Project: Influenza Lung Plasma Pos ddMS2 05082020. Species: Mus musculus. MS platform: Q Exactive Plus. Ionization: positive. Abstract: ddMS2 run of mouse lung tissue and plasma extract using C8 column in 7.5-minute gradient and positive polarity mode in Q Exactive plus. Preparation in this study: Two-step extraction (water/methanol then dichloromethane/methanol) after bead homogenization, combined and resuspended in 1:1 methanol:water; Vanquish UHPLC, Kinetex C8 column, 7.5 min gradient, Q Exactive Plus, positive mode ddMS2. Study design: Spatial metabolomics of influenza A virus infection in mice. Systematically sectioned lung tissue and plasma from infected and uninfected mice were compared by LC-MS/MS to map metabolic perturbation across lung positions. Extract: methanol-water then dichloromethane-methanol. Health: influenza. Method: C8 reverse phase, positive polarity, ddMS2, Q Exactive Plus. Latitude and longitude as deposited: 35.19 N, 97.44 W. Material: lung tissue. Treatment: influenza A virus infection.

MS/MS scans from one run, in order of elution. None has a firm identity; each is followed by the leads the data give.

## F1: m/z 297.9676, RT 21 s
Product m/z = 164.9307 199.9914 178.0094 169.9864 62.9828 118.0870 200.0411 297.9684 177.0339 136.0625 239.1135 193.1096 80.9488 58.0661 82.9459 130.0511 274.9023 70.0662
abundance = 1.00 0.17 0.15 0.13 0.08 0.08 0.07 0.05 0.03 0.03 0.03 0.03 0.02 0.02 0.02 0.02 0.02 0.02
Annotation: Neutral losses: H3PO4 to 199.9914. No confident formula. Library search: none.

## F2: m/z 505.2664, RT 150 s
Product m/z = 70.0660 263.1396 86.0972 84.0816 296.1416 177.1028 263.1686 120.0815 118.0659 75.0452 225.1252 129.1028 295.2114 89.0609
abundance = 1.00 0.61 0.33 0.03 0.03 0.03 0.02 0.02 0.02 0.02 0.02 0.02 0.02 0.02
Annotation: Fragments with one fitting formula: 86.0972 C5H12N+, 70.0660 C4H8N+. Often a marker: 86.0972 (leucine or isoleucine immonium), 70.0660 (proline immonium); isomers are possible. Tentative formulas, best first: C23H42N2O8P+ 0.12. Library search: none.

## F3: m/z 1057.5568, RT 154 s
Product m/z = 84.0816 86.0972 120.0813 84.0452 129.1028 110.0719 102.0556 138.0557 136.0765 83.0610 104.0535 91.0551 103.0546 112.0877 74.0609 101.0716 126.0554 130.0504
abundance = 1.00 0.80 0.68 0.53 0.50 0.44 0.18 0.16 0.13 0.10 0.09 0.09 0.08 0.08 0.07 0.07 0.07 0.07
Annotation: Fragments with one fitting formula: 138.0557 C7H8NO2+, 136.0765 C8H10NO+, 130.0504 C5H8NO3+, 129.1028 C6H13N2O+, 120.0813 C8H10N+, 112.0877 C5H10N3+, 110.0719 C5H8N3+, 103.0546 C8H7+, 102.0556 C4H8NO2+, 101.0716 C4H9N2O+, 91.0551 C7H7+, 86.0972 C5H12N+, 84.0816 C5H10N+, 84.0452 C4H6NO+, 83.0610 C4H7N2+, 74.0609 C3H8NO+. Often a marker: 120.0813 (phenylalanine immonium), 110.0719 (histidine immonium), 84.0816 (lysine or pipecolate immonium); isomers are possible. No confident formula. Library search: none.
